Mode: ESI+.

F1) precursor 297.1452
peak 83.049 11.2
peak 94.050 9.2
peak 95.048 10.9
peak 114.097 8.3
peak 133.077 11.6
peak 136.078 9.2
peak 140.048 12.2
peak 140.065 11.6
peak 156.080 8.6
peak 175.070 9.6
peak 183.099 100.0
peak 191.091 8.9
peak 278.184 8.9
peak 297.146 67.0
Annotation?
Tentative formulas, best first: C14H21N2O5+ (score 0.14, explains 70%). Elutes at 1.4 min.

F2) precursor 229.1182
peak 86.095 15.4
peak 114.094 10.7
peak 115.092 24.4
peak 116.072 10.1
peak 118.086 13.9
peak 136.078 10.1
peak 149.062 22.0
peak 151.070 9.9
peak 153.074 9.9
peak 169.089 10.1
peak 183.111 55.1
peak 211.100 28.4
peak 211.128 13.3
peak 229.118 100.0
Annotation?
Neutral losses: CH2O2 to 183.111, C6H6 to 151.070. Composition C10H17N2O4+; not identified further. A better scan would help confirm this. Elutes at 1.4 min.

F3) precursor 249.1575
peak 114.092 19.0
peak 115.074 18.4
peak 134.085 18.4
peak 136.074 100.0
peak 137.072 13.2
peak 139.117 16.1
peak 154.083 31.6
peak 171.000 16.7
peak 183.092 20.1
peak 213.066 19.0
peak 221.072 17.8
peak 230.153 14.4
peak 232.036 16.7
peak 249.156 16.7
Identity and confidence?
Composition C12H22N2NaO2+; not identified further. A better scan would help confirm this. Confidence 0.98. Elutes at 1.4 min.

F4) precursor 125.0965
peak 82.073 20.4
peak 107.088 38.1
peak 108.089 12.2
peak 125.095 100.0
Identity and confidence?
Composition C8H13O+; not identified further. A better scan would help confirm this. Elutes at 1.4 min.

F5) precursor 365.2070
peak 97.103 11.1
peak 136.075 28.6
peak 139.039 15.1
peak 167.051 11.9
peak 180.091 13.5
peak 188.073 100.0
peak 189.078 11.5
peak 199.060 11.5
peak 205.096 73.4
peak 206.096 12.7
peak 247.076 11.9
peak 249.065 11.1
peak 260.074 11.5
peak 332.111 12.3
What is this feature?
Small ions: 97.103 C7H13+. Tentative formulas, best first: C19H29N2O5+ (score 0.09, explains 75%). Elutes at 1.4 min.

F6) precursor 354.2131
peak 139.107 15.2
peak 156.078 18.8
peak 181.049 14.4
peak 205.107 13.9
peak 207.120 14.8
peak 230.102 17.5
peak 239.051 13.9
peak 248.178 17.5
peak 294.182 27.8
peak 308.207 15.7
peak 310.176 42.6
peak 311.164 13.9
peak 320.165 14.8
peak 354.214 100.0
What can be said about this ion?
Neutral losses: CH2O2 to 308.207. Elutes at 1.4 min.

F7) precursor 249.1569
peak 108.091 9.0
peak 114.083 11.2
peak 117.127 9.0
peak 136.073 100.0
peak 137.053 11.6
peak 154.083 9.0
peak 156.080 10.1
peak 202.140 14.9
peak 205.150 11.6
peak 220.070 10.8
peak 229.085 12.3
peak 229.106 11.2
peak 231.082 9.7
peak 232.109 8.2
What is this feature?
Composition C12H22N2NaO2+; not identified further. A better scan would help confirm this. Confidence 0.98. Elutes at 1.5 min.

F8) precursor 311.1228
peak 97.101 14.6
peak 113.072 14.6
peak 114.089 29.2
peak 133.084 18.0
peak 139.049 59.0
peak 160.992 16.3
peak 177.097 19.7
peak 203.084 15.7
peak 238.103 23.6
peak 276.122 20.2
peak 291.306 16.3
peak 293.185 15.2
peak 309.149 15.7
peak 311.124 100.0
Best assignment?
Small ions: 113.072 C5H9N2O+, 97.101 C7H13+. Elutes at 1.5 min.

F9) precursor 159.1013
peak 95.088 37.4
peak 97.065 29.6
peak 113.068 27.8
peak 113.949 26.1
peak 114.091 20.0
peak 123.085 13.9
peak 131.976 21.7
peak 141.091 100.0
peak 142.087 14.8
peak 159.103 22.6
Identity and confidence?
Neutral losses: H2O to 141.091. Composition C8H15O3+; not identified further. A better scan would help confirm this. Elutes at 1.5 min.

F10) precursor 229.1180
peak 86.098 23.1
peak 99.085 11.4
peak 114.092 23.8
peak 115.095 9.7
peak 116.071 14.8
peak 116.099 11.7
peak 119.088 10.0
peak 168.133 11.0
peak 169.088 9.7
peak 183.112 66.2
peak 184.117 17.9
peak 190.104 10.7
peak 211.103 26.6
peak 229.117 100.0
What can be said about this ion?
Neutral losses: CH2O2 to 183.112. Fragment formulas: 183.112 C9H15N2O2+, 114.092 C6H12NO+, 86.098 C5H12N+. Ion formula probably C10H17N2O4+. Elutes at 1.5 min.

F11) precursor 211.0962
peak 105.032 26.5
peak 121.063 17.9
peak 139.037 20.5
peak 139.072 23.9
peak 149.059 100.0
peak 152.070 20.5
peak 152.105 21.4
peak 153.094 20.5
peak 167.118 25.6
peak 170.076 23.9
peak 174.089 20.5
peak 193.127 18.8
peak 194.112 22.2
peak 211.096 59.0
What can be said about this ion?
Composition C11H15O4+; not identified further. A better scan would help confirm this. Elutes at 1.5 min.

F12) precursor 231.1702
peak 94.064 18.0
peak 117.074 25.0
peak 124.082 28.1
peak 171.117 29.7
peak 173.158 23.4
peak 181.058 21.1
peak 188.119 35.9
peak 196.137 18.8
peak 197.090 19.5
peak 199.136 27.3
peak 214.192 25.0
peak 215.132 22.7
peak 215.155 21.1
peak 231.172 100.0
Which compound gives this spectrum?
Ion formula probably C11H23N2O3+. A better scan would help confirm this. Much of the strong signal is not assigned to this ion. Elutes at 1.5 min.

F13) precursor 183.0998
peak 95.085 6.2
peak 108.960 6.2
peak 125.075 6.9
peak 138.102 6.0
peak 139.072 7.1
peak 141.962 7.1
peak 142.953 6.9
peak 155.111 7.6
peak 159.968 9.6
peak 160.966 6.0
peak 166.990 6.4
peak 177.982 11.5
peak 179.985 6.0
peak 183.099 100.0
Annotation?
Ion formula probably C8H16NaO3+. A better scan would help confirm this. Elutes at 1.6 min.

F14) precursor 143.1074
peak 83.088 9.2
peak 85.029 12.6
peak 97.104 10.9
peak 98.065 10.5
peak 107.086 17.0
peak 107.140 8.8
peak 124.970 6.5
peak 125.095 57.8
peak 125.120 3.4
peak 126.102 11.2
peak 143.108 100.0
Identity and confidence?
Neutral losses: 2 H2O to 107.086. C8H15O2+; most likely C8H14O2 as [M+H]+. No structure assigned. A better scan would help confirm this. Confidence 0.91. Elutes at 1.6 min.
Chance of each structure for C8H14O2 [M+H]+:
- 0.30 CCCC1CCCC(=O)O1
- 0.07 6,7-dimethyloxepan-2-one, CC1CCCC(=O)OC1C
- 0.07 4-butyloxolan-2-one, CCCCC1COC(=O)C1
- 0.05 gamma-Octanolactone, CCCCC1CCC(=O)O1
- 0.51 something else

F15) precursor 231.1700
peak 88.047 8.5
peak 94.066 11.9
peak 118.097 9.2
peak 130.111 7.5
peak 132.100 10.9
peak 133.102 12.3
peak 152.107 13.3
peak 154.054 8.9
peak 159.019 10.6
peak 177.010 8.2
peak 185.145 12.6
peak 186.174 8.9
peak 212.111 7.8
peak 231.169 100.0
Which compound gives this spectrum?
Ion formula probably C11H23N2O3+. A better scan would help confirm this. Elutes at 1.6 min.

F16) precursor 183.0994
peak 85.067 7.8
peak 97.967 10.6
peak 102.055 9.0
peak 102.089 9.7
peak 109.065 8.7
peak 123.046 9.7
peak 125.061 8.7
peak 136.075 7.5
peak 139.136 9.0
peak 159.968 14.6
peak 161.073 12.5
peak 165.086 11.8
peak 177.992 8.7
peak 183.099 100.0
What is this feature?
Ion formula probably C8H16NaO3+. A better scan would help confirm this. Elutes at 1.6 min.

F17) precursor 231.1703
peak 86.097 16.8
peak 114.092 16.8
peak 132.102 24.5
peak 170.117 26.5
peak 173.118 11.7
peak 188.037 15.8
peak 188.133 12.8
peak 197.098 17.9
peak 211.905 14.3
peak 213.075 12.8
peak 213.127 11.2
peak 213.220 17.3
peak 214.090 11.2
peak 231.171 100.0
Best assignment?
Ion formula probably C11H23N2O3+. A better scan would help confirm this. Elutes at 1.6 min.

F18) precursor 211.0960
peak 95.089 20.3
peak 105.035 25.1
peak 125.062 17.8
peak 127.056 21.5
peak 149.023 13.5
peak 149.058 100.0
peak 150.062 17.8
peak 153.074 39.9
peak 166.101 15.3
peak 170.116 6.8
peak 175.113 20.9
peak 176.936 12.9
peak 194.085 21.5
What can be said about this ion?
Peaks explained: 149.058 C9H9O2+, 149.023 C8H5O3+, 105.035 C7H5O+. Ion formula probably C11H15O4+. Elutes at 1.6 min.

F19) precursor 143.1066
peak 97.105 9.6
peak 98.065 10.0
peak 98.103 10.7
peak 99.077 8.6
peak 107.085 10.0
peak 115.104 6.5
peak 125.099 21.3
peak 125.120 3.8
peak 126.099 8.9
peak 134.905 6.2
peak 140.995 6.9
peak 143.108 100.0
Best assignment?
Neutral losses: 2 H2O to 107.085. Composition C8H15O2+; not identified further. Elutes at 1.6 min.

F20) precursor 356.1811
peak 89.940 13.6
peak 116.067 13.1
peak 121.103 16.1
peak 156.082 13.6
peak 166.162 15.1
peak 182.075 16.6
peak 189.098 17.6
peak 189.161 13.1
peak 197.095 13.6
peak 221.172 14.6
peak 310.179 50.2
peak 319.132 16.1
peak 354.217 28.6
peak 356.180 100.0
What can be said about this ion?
Neutral losses: CH2O2 to 310.179. Small ions: 121.103 C9H13+. Elutes at 1.6 min.

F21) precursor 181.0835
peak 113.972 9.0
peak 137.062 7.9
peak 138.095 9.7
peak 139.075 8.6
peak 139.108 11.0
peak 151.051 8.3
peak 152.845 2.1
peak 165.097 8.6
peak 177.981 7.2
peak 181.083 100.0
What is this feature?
Ion formula probably C8H14NaO3+. This ion alone may not settle the call. Elutes at 1.7 min.

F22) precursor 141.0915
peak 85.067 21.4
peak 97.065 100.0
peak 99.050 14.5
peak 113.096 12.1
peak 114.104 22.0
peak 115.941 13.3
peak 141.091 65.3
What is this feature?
Neutral losses: CO to 113.096. Peaks explained: 113.096 C7H13O+, 97.065 C6H9O+, 85.067 C5H9O+. Ion formula probably C8H13O2+. Confidence 0.65. Elutes at 1.7 min.

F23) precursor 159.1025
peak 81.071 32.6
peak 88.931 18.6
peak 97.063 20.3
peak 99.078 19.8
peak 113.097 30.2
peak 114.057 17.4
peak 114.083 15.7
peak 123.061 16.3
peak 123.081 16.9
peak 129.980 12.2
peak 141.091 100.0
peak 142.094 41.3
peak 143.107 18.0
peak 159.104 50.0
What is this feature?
Neutral losses: H2O to 141.091, 2 H2O to 123.081, CH2O2 to 113.097. Small ions: 81.071 C6H9+. Elutes at 1.7 min.

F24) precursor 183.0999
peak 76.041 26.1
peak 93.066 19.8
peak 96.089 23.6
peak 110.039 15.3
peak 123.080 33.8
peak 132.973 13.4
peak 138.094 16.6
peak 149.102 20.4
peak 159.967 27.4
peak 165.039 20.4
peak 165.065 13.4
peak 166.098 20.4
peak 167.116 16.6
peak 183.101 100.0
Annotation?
Neutral losses: C2H4O2 to 123.080. Ion formula probably C10H15O3+. A better scan would help confirm this. Much of the strong signal is not assigned to this ion. Elutes at 1.7 min.

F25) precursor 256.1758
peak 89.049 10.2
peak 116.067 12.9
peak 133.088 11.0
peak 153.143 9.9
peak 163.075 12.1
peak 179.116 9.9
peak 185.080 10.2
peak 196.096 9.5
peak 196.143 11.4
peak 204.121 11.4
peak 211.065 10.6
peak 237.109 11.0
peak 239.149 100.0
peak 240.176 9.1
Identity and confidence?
Neutral losses: NH3 to 239.149. Elutes at 1.7 min.

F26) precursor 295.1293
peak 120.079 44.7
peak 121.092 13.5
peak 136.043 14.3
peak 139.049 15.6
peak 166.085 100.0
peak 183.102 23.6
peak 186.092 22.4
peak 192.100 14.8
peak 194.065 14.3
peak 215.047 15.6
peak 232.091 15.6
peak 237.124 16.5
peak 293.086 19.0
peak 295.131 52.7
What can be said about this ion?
Neutral losses: C5H7NO3 to 166.085. Fragment formulas: 183.102 C10H15O3+, 166.085 C9H12NO2+. [M+H]+ of C14H18N2O5; best candidate, uncertain: Glutamylphenylalanine, NC(CCC(=O)NC(Cc1ccccc1)C(=O)O)C(=O)O. Likely class: Carboxylic acids and derivatives. Confidence 0.56. Elutes at 1.8 min.
Chance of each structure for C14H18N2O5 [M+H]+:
- 0.56 Glutamylphenylalanine, NC(CCC(=O)NC(Cc1ccccc1)C(=O)O)C(=O)O
- 0.08 CC(=O)NC(CO)C(=O)NC(Cc1ccccc1)C(=O)O
- 0.07 4-amino-4-[(1-carboxy-2-phenylethyl)carbamoyl]butanoic acid, NC(CCC(=O)O)C(=O)NC(Cc1ccccc1)C(=O)O
- 0.29 something else

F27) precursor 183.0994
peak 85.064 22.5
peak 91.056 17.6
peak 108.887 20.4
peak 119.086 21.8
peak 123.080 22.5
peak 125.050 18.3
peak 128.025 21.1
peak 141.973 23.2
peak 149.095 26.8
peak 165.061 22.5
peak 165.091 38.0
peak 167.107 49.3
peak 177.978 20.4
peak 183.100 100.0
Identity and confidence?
Neutral losses: C2H4O2 to 123.080. Composition C10H15O3+; not identified further. A better scan would help confirm this. Elutes at 1.8 min.

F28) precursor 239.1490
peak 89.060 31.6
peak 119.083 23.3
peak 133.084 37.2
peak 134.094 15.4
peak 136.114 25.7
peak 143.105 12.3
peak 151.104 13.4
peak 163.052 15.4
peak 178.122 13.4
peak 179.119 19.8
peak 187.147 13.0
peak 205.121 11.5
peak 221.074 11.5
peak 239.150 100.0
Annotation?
Small ions: 136.114 C9H14N+, 89.060 C4H9O2+. Elutes at 1.8 min.

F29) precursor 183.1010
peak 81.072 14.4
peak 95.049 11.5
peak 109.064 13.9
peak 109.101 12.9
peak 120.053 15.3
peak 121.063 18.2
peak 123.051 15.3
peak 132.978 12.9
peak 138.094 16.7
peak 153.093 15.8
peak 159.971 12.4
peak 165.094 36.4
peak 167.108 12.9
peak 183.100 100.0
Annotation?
Neutral losses: C2H2O3 to 109.101. Assigned ions: 121.063 C8H9O+, 109.101 C8H13+, 109.064 C7H9O+. Ion formula probably C10H15O3+. Elutes at 1.8 min.

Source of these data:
Sample origin: Homo sapiens
Instrument: maXis
Sample metadata: clinical group: healthy; material: skin swab, lower back; method: reverse phase C18, positive ESI, Maxis Impact II; time: Week 11
Dataset: Lululemon clothes study
MassIVE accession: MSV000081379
